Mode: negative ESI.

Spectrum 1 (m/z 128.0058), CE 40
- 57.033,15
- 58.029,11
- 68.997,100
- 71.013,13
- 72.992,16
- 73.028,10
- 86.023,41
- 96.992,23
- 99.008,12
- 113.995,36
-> Best ion formula, uncertain: C5H3O4-. The selected precursor is its M+1 isotope peak. The spectrum may be mixed. Retention time: 0.4 min.

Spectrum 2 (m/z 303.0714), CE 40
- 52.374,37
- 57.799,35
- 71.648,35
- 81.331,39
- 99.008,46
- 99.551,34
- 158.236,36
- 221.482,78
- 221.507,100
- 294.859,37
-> Best ion formula, uncertain: C12H15O9-. This ion alone may not settle the call. Some main peaks are unassigned, so the spectrum may be mixed. Retention time: 0.5 min.

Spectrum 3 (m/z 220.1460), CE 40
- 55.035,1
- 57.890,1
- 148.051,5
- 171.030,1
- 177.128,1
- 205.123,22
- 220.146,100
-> Formula candidates: C12H18N3O-, score 0.67. The first would be C12H19N3O as [M-H]-. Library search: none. Retention time: 0.5 min.

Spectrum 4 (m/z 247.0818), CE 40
- 72.992,100 C2HO3- loss of C8H14O4
- 171.198,73
-> The ion is C10H15O7-. This scan alone may not settle the call. The spectrum may be mixed. Retention time: 0.5 min.

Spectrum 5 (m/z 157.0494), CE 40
- 68.997,100 C3HO2- loss of C4H8O2
- 83.013,18 C4H3O2- loss of C3H6O2
- 85.028,20 C4H5O2- loss of C3H4O2
- 96.992,41 C4HO3- loss of C3H8O
- 97.028,23 C5H5O2- loss of C2H4O2
- 99.007,29 C4H3O3- loss of C3H6O
- 127.002,38 C5H3O4- loss of C2H6
- 129.018,58 C5H5O4- loss of C2H4
- 142.026,38
- 157.050,22 C7H9O4- (precursor)
-> Best ion formula, uncertain: C7H9O4-. This ion alone may not settle the call. The spectrum may be mixed. Retention time: 0.5 min.

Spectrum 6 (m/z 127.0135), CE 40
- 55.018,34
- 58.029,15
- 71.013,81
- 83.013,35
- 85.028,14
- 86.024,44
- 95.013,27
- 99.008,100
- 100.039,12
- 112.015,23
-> No formula scored well. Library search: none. The spectrum may be mixed. Retention time: 0.5 min.

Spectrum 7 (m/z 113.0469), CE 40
- 57.033,24
- 58.029,25 C2H4NO- loss of CHN3
- 68.994,12
- 69.033,11
- 71.013,17
- 72.008,89
- 72.992,13
- 84.992,20
- 85.028,100
- 86.023,11
-> Best ion formula, uncertain: C3H5N4O-. The spectrum may be mixed. Retention time: 0.5 min.

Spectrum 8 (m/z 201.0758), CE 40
- 68.997,46 C3HO2- loss of C6H12O3
- 71.013,61 C3H3O2- loss of C6H10O3
- 99.008,100 C4H3O3- loss of C5H10O2
- 111.007,72 C5H3O3- loss of C4H10O2
- 113.023,75 C5H5O3- loss of C4H8O2
- 125.994,81
- 127.003,53 C5H3O4- loss of C4H10O
- 141.018,54 C6H5O4- loss of C3H8O
- 171.029,47 C7H7O5- loss of C2H6
- 186.016,70
-> Best ion formula, uncertain: C9H13O5-. This ion alone may not settle the call. The spectrum may be mixed. Retention time: 0.5 min.

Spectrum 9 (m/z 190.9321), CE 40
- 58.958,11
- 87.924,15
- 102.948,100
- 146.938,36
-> Likely inorganic or metal-containing ion. The spectrum may be mixed. Retention time: 0.7 min.

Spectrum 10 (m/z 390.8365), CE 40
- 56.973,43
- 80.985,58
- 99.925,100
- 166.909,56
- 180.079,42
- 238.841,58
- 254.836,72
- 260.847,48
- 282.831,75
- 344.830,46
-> Likely inorganic or metal-containing ion. Retention time: 0.7 min.

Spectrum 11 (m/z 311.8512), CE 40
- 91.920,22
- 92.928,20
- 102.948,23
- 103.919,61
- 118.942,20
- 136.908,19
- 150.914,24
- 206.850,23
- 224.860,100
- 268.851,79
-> Likely inorganic or metal-containing ion. The spectrum may be mixed. Retention time: 0.7 min.

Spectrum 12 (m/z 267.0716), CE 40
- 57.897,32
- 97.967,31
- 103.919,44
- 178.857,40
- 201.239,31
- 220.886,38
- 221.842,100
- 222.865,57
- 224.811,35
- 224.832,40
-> Likely inorganic or metal-containing ion. This scan alone may not settle the call. Retention time: 0.7 min.

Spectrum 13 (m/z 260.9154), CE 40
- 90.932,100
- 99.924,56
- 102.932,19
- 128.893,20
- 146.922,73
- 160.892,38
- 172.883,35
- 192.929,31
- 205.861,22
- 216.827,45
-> Likely inorganic or metal-containing ion. Retention time: 0.7 min.

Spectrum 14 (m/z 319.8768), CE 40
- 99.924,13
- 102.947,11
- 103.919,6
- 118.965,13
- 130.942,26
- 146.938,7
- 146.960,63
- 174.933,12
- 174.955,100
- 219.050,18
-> Likely inorganic or metal-containing ion. Retention time: 0.7 min.

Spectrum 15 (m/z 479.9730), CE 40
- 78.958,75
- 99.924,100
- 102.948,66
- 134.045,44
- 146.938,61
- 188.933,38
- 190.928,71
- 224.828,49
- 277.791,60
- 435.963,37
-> Likely inorganic or metal-containing ion. The spectrum may be mixed. Retention time: 0.7 min.

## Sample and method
Sample origin: Edwardsiella tarda
Acquired on: Agilent 6470A
Time: 5 h
Medium: M9 minimal medium
Treatment: exogenous L-arginine
Material: Bacterial cells
Strain: ATCC 15947
Sample: sample source: Wild-type
Project: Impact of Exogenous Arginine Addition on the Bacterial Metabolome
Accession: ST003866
